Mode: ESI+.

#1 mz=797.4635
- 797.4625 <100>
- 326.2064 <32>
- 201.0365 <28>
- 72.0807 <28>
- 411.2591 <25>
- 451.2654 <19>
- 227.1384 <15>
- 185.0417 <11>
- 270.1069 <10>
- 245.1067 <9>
Small ions: 72.0807 C4H10N+. RT = 6.2 min

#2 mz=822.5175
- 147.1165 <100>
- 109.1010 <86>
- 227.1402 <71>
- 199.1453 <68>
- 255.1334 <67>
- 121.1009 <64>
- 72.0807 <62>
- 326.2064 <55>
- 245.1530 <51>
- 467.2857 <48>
Best ion formula, uncertain: C41H76NO15+. Another ion of the same compound would help confirm this. RT = 6.2 min.
Fragment ions: 109.1010 C8H13+; 147.1165 C11H15+; 245.1530 C16H21O2+; 467.2857 C25H41NO7+•

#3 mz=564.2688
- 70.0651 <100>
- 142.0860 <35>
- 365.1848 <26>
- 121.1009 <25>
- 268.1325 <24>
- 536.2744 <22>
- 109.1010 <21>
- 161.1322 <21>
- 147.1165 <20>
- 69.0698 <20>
Likely formula C31H37N3O7 ([M+H]+, ion C31H38N3O7+). Class: Peptidomimetics. A better scan would help confirm this. RT = 6.3 min.
Ranked candidates for C31H37N3O7 [M+H]+: 0.14 CC1NC(=O)C(C(C)C)OC(=O)C(Cc2ccccc2)NC(=O)C(Cc2ccccc2)OC(=O)C2CCCN2C1=O (in silico); 0.86 something else
Fragment ions: 69.0698 C5H9+; 70.0651 C4H8N+; 109.1010 C8H13+; 142.0860 C7H12NO2+; 147.1165 C11H15+; 161.1322 C12H17+; 268.1325 C17H18NO2+; 365.1848 C22H25N2O3+; 536.2744 C30H38N3O6+ (loss of CO)

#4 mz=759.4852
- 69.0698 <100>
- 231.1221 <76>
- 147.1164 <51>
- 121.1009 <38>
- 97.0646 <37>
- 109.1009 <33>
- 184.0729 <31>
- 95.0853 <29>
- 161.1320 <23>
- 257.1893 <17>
Small ions: 161.1320 C12H17+, 147.1164 C11H15+, 109.1009 C8H13+, 97.0646 C6H9O+, 95.0853 C7H11+, 69.0698 C5H9+. Tentative formulas, best first: C40H71O13+ (100% of fragment height). RT = 6.3 min

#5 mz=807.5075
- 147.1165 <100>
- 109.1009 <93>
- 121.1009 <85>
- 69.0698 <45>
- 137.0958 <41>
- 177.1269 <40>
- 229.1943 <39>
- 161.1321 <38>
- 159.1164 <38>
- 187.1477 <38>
Best ion formula, uncertain: C41H75O15+. RT = 6.3 min.
Ranked candidates for C41H74O15 [M+H]+: 0.38 CCC(C)CC(C)CC(C)C(OC1OC(CO)C(O)C(O)C1O)C(C)C=C(C)C(O)C(C)C=C(C)C(O)C(C)C=C(C)C(=O)OCC(O)C(O)C(O)C(O)CO; 0.62 something else
Fragment ions: 69.0698 C5H9+; 109.1009 C8H13+; 137.0958 C9H13O+; 147.1165 C11H15+; 159.1164 C12H15+; 161.1321 C12H17+; 177.1269 C12H17O+; 187.1477 C14H19+; 229.1943 C17H25+

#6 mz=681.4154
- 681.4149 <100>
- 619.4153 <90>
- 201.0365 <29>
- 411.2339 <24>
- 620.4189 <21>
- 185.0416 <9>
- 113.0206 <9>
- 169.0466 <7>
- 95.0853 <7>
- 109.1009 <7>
Small ions: 109.1009 C8H13+, 95.0853 C7H11+. RT = 6.3 min

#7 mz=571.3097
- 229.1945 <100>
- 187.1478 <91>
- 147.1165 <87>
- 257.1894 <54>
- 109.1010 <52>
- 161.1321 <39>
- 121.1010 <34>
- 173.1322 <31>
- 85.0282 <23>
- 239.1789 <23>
Likely formula C29H46O11 ([M+H]+, ion C29H47O11+). RT = 6.4 min.
Fragment ions: 85.0282 C4H5O2+; 109.1010 C8H13+; 147.1165 C11H15+; 161.1321 C12H17+; 173.1322 C13H17+; 187.1478 C14H19+; 229.1945 C17H25+; 239.1789 C18H23+; 257.1894 C18H25O+

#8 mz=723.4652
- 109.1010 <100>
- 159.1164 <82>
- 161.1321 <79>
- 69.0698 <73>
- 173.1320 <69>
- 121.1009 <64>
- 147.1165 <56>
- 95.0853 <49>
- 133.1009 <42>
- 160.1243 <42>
Small ions: 173.1320 C13H17+, 161.1321 C12H17+, 159.1164 C12H15+, 147.1165 C11H15+, 133.1009 C10H13+, 109.1010 C8H13+, 95.0853 C7H11+, 69.0698 C5H9+. RT = 6.4 min

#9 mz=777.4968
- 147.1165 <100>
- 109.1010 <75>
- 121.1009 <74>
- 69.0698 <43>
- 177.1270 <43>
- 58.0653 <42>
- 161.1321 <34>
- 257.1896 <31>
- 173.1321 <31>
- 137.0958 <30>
Small ions: 173.1321 C13H17+, 161.1321 C12H17+, 147.1165 C11H15+, 137.0958 C9H13O+, 109.1010 C8H13+, 69.0698 C5H9+, 58.0653 C3H8N+. RT = 6.4 min

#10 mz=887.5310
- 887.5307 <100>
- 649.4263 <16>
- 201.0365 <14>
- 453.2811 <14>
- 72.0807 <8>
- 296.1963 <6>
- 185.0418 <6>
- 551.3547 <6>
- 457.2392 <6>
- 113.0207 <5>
Small ions: 72.0807 C4H10N+. RT = 6.4 min

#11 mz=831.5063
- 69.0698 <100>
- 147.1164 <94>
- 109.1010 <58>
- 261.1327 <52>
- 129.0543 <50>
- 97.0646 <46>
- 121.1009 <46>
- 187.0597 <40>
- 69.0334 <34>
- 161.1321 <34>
Best ion formula, uncertain: C43H75O15+. Another ion of the same compound would help confirm this. RT = 6.5 min.
Fragment ions: 69.0334 C4H5O+; 69.0698 C5H9+; 97.0646 C6H9O+; 109.1010 C8H13+; 129.0543 C6H9O3+; 147.1164 C11H15+; 161.1321 C12H17+; 187.0597 C8H11O5+; 261.1327 C12H21O6+

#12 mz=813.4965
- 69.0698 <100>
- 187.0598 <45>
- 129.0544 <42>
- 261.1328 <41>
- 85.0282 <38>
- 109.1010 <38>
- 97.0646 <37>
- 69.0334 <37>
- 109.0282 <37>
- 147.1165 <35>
Best ion formula, uncertain: C43H73O14+. RT = 6.5 min.
Fragment ions: 69.0334 C4H5O+; 69.0698 C5H9+; 85.0282 C4H5O2+; 97.0646 C6H9O+; 109.0282 C6H5O2+; 109.1010 C8H13+; 129.0544 C6H9O3+; 147.1165 C11H15+; 187.0598 C8H11O5+; 261.1328 C12H21O6+

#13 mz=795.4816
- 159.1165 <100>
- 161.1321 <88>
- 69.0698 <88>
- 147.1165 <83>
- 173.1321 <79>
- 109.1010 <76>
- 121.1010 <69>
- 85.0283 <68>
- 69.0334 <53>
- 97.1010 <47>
Small ions: 173.1321 C13H17+, 161.1321 C12H17+, 159.1165 C12H15+, 147.1165 C11H15+, 109.1010 C8H13+, 97.1010 C7H13+, 85.0283 C4H5O2+, 69.0698 C5H9+, 69.0334 C4H5O+. RT = 6.5 min

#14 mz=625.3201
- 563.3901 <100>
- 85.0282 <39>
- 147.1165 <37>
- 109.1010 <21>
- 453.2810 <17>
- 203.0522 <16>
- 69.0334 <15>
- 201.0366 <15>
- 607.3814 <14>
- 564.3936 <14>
Best ion formula, uncertain: C32H49O12+. RT = 6.5 min.
Fragment ions: 69.0334 C4H5O+; 85.0282 C4H5O2+; 109.1010 C8H13+; 147.1165 C11H15+

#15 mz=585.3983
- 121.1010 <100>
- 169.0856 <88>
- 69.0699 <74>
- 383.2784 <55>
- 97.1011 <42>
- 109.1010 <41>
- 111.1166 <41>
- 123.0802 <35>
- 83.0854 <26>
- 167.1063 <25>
Best ion formula, uncertain: C32H57O9+. RT = 6.5 min.
Fragment ions: 69.0699 C5H9+; 83.0854 C6H11+; 97.1011 C7H13+; 109.1010 C8H13+; 111.1166 C8H15+; 123.0802 C8H11O+; 167.1063 C10H15O2+; 169.0856 C9H13O3+; 383.2784 C22H39O5+

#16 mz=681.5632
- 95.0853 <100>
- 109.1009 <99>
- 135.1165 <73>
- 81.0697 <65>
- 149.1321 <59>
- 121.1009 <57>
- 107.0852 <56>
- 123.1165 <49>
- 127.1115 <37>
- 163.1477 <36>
Tentative formulas, best first: C41H77O7+ (100% of fragment height). Top candidate: [M+H]+ of C41H76O7. If C41H77O7+: main product ions: 163.1477 C12H19+, 149.1321 C11H17+, 135.1165 C10H15+, 127.1115 C8H15O+, 123.1165 C9H15+, 109.1009 C8H13+, 107.0852 C8H11+, 95.0853 C7H11+, 81.0697 C6H9+. RT = 6.5 min

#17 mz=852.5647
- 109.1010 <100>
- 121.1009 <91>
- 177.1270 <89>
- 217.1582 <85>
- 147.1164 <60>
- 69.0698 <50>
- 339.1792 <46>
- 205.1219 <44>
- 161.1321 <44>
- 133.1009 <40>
Small ions: 161.1321 C12H17+, 147.1164 C11H15+, 133.1009 C10H13+, 109.1010 C8H13+, 69.0698 C5H9+. RT = 6.6 min

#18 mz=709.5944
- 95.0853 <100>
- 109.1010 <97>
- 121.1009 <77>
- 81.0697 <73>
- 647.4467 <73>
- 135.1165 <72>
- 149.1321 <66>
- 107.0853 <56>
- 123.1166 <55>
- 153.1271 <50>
Small ions: 153.1271 C10H17O+, 149.1321 C11H17+, 135.1165 C10H15+, 123.1166 C9H15+, 109.1010 C8H13+, 107.0853 C8H11+, 95.0853 C7H11+, 81.0697 C6H9+. RT = 6.6 min

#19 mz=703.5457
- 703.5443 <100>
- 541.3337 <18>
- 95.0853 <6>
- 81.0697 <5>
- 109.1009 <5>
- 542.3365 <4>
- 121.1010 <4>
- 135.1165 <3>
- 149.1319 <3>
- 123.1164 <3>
Small ions: 149.1319 C11H17+, 135.1165 C10H15+, 123.1164 C9H15+, 109.1009 C8H13+, 95.0853 C7H11+, 81.0697 C6H9+. RT = 6.6 min

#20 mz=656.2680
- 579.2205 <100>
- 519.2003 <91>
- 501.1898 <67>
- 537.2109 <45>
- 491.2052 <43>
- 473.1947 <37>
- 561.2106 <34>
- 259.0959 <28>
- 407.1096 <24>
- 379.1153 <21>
[M+NH4]+ of C34H38O12; a weak lead is Cochliodone A, CC(=O)OC1(C)C(=O)C2=COC3(CCCC(C)O3)CC2=C(C2=C3CC4(CCCC(C)O4)OC=C3C(=O)C(C)(OC(C)=O)C2=O)C1=O or something close to it. RT = 6.6 min.
Ranked candidates for C34H38O12 [M+NH4]+: 0.43 Cochliodone A, CC(=O)OC1(C)C(=O)C2=COC3(CCCC(C)O3)CC2=C(C2=C3CC4(CCCC(C)O4)OC=C3C(=O)C(C)(OC(C)=O)C2=O)C1=O; 0.11 Cochliodone H, CC(=O)OC1(C)C(=O)C2=COC(CCCC(C)O)=CC2=C(C2=C3CC4(CCCC(C)O4)OC=C3C(=O)C(C)(OC(C)=O)C2=O)C1=O; 0.46 something else
Fragment ions: 259.0959 C15H15O4+; 379.1153 C22H19O6+; 473.1947 C29H29O6+; 491.2052 C29H31O7+; 519.2003 C30H31O8+; 537.2109 C30H33O9+; 561.2106 C32H33O9+ (loss of C2H9NO3); 579.2205 C32H35O10+ (loss of C2H7NO2)

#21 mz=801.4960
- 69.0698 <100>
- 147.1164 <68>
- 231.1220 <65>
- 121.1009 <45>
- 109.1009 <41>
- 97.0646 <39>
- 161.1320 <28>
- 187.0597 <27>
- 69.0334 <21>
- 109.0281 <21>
Best ion formula, uncertain: C42H73O14+. RT = 6.6 min.
Fragment ions: 69.0334 C4H5O+; 69.0698 C5H9+; 97.0646 C6H9O+; 109.0281 C6H5O2+; 109.1009 C8H13+; 147.1164 C11H15+; 161.1320 C12H17+; 187.0597 C8H11O5+; 231.1220 C11H19O5+

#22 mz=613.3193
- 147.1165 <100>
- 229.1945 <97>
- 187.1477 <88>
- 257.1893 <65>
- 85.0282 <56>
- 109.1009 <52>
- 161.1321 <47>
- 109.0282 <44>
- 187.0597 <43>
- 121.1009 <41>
Likely formula C31H48O12 ([M+H]+, ion C31H49O12+). RT = 6.6 min.
Fragment ions: 85.0282 C4H5O2+; 109.0282 C6H5O2+; 109.1009 C8H13+; 147.1165 C11H15+; 161.1321 C12H17+; 187.0597 C8H11O5+; 187.1477 C14H19+; 229.1945 C17H25+; 257.1893 C18H25O+

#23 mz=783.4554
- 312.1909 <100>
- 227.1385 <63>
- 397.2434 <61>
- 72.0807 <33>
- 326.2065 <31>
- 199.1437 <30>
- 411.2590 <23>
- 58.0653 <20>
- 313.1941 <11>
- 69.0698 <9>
Small ions: 72.0807 C4H10N+, 69.0698 C5H9+, 58.0653 C3H8N+. RT = 6.7 min

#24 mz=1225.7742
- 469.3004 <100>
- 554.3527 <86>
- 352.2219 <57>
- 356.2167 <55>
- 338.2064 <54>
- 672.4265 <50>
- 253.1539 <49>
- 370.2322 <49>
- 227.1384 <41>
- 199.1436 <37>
[M+H]+ of C58H104N12O16; a weak lead is Roseabol A, CCC(C)(NC(=O)CC(C)C)C(=O)NC(CO)C(=O)NC(C(=O)NC(C(=O)NC(C)(C)C(=O)N1CC(O)CC1C(=O)NC(CC(C)C)C(=O)NC(CC(C)C)C(=O)NC(CCC(N)=O)C(=O)NC(CO)C(=O)NC(CO)CC(C)C)C(C)C)C(C)C or something close to it. RT = 6.7 min.
Ranked candidates for C58H104N12O16 [M+H]+: 0.13 Roseabol A, CCC(C)(NC(=O)CC(C)C)C(=O)NC(CO)C(=O)NC(C(=O)NC(C(=O)NC(C)(C)C(=O)N1CC(O)CC1C(=O)NC(CC(C)C)C(=O)NC(CC(C)C)C(=O)NC(CCC(N)=O)C(=O)NC(CO)C(=O)NC(CO)CC(C)C)C(C)C)C(C)C; 0.87 something else
Fragment ions: 199.1436 C10H19N2O2+; 227.1384 C11H19N2O3+; 253.1539 C13H21N2O3+; 338.2064 C17H28N3O4+; 352.2219 C18H30N3O4+; 356.2167 C17H30N3O5+; 370.2322 C18H32N3O5+

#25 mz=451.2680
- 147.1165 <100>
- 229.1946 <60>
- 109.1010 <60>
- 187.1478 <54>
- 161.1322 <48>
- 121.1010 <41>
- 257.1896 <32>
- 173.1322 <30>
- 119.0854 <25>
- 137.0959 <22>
Best ion formula, uncertain: C25H39O7+. RT = 6.7 min.
Fragment ions: 109.1010 C8H13+; 119.0854 C9H11+; 137.0959 C9H13O+; 147.1165 C11H15+; 161.1322 C12H17+; 173.1322 C13H17+; 187.1478 C14H19+; 229.1946 C17H25+; 257.1896 C18H25O+

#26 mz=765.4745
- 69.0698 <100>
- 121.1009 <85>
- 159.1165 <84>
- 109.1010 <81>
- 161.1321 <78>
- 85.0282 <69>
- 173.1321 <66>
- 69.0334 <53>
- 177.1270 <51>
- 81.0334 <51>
Best ion formula, uncertain: C42H69O12+. RT = 6.8 min.
Fragment ions: 69.0334 C4H5O+; 69.0698 C5H9+; 81.0334 C5H5O+; 85.0282 C4H5O2+; 109.1010 C8H13+; 159.1165 C12H15+; 161.1321 C12H17+; 173.1321 C13H17+; 177.1270 C12H17O+

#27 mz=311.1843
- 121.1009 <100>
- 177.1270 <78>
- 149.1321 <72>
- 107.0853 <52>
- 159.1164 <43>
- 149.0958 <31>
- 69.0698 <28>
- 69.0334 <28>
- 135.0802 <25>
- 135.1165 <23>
Likely formula C17H26O5 ([M+H]+, ion C17H27O5+). RT = 6.8 min.
Fragment ions: 69.0334 C4H5O+; 69.0698 C5H9+; 107.0853 C8H11+; 135.0802 C9H11O+; 135.1165 C10H15+; 149.0958 C10H13O+; 149.1321 C11H17+; 159.1164 C12H15+; 177.1270 C12H17O+

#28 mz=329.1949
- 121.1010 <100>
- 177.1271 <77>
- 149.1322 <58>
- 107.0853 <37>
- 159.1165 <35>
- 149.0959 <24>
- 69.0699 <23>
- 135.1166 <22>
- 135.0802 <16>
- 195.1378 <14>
Best ion formula, uncertain: C17H29O6+. RT = 6.8 min.
Fragment ions: 69.0699 C5H9+; 107.0853 C8H11+; 135.0802 C9H11O+; 135.1166 C10H15+; 149.0959 C10H13O+; 149.1322 C11H17+; 159.1165 C12H15+; 177.1271 C12H17O+; 195.1378 C12H19O2+

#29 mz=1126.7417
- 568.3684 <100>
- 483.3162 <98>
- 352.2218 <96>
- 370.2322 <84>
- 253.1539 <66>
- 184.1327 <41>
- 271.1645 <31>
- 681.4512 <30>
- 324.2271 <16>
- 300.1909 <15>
No annotation. RT = 6.8 min

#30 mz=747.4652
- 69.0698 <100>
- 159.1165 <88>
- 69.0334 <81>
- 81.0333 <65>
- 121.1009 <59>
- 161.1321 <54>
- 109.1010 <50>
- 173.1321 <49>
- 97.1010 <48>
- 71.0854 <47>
Best ion formula, uncertain: C42H67O11+. Another ion of the same compound would help confirm this. RT = 6.8 min.
Fragment ions: 69.0334 C4H5O+; 69.0698 C5H9+; 71.0854 C5H11+; 81.0333 C5H5O+; 97.1010 C7H13+; 109.1010 C8H13+; 159.1165 C12H15+; 161.1321 C12H17+; 173.1321 C13H17+

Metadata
Source: Alternaria
MS platform: Q Exactive
Study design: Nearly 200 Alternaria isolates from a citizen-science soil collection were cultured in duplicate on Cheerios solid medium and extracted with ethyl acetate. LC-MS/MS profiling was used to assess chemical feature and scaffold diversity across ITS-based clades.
Time: 3 weeks
Material: fungal culture extract
Extract: ethyl acetate
Method: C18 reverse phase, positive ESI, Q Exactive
Project: Chemical and Genetic Fungal Diversity
Repository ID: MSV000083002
